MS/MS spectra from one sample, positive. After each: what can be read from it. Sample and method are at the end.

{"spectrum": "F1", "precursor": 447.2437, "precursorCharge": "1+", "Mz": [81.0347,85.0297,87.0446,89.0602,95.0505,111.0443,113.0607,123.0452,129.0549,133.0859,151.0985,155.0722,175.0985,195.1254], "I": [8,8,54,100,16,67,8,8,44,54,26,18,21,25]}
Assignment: Small ions: 133.0859 C6H13O3+, 129.0549 C6H9O3+, 111.0443 C6H7O2+, 89.0602 C4H9O2+, 87.0446 C4H7O2+. Often a marker: 133.0859 (polyethylene glycol unit), 89.0602 (polyethylene glycol unit); isomers are possible. Observed at 1.5 min.

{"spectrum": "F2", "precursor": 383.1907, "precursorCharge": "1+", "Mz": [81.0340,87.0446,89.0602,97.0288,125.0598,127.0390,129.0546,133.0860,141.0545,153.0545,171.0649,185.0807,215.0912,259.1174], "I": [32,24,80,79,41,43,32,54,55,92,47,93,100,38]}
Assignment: C16H31O10+; most likely C16H30O10 as [M+H]+. No structure assigned. Estimated probability 0.77. Observed at 1.5 min.
Peaks: 81.0340 C5H5O+; 87.0446 C4H7O2+; 89.0602 C4H9O2+; 97.0288 C5H5O2+; 125.0598 C7H9O2+; 127.0390 C6H7O3+; 129.0546 C6H9O3+; 133.0860 C6H13O3+; 141.0545 C7H9O3+; 153.0545 C8H9O3+; 171.0649 C8H11O4+; 185.0807 C9H13O4+

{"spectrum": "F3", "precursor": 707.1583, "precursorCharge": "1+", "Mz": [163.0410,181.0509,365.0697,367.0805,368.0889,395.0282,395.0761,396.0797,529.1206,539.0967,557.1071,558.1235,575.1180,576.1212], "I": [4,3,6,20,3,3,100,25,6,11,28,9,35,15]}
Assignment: Tentative composition C35H31O16+. Estimated probability 0.51. Observed at 1.5 min.
Peaks: 367.0805 C20H15O7+; 395.0761 C21H15O8+; 539.0967 C30H19O10+; 557.1071 C30H21O11+; 575.1180 C30H23O12+

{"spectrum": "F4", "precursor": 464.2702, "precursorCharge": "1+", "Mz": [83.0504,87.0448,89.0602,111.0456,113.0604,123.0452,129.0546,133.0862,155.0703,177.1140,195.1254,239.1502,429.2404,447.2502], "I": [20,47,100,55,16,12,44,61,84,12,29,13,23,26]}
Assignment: Tentative composition C18H42NO12+. Estimated probability 0.57. Observed at 1.5 min.
Structure candidates for C18H38O12 [M+NH4]+, most likely first: 2-[2,3,4,5,6-pentakis(2-hydroxyethoxy)hexoxy]ethanol, OCCOCC(OCCO)C(OCCO)C(OCCO)C(COCCO)OCCO: 0.14; none of these: 0.86
Peaks: 87.0448 C4H7O2+; 89.0602 C4H9O2+; 113.0604 C6H9O2+; 123.0452 C7H7O2+; 129.0546 C6H9O3+; 133.0862 C6H13O3+; 155.0703 C8H11O3+; 195.1254 C11H17NO2+•; 239.1502 C10H23O6+

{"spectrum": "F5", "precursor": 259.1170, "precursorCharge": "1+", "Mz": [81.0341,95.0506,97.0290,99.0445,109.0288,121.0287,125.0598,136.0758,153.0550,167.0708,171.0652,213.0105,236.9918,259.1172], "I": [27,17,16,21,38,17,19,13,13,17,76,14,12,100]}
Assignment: Small ions: 167.0708 C9H11O3+, 153.0550 C8H9O3+, 136.0758 C8H10NO+, 125.0598 C7H9O2+, 109.0288 C6H5O2+, 99.0445 C5H7O2+, 97.0290 C5H5O2+, 81.0341 C5H5O+. Often a marker: 136.0758 (tyrosine immonium); isomers are possible. Observed at 1.5 min.

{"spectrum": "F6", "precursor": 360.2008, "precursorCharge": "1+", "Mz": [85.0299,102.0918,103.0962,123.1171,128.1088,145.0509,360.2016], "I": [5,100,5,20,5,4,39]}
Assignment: C17H30NO7+; most likely C17H29NO7 as [M+H]+. No structure assigned. This scan alone may not settle the call. Estimated probability 0.81. Observed at 1.4 min.
Structure candidates for C17H29NO7 [M+H]+, most likely first: CC1(C)CC(OC(=O)CC(CC(=O)O)C(=O)O)CC(C)(C)N1CCO (in silico): 0.11; none of these: 0.89
Peaks: 102.0918 C5H12NO+; 123.1171 C9H15+; 360.2016 C17H30NO7+ (precursor)

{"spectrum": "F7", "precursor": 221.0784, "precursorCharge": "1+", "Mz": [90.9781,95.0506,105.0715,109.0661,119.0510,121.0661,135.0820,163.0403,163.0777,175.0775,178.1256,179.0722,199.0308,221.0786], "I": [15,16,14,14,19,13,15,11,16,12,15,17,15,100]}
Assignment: Tentative composition C10H14NaO4+. This scan alone may not settle the call. Observed at 1.4 min.

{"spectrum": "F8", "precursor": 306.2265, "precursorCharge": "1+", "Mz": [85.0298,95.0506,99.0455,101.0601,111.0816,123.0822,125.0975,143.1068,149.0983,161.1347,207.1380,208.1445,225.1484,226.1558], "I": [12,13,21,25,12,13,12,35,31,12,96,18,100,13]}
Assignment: Small ions: 143.1068 C8H15O2+, 101.0601 C5H9O2+. Tentative formulas, best first: C15H32NO5+ (score 0.39, explains 40%). Observed at 1.5 min.

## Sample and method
Organism or sample type: Homo sapiens
Mass spectrometer: Q Exactive
Preparation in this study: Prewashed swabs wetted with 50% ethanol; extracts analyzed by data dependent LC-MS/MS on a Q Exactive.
Material: skin and surface swab
Extract: 50% ethanol swab
Dataset: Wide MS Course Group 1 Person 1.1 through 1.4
